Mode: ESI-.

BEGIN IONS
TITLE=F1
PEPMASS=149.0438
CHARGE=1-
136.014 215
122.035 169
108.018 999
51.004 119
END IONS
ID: Best ion formula, uncertain: C5H9O5-. This scan alone may not settle the call. Much of the strong signal is not assigned to this ion. Retention time: 317 s. CE 35.

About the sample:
Source: Mus musculus
Acquired on: Thermo Q Exactive Orbitrap
Genotype: wild type dam
Time: embryonic day 18
Health: normal pregnancy (euglycemic)
Material: fetal brain
Treatment: 13C-glucose infusion of dam for 3 hours
Sample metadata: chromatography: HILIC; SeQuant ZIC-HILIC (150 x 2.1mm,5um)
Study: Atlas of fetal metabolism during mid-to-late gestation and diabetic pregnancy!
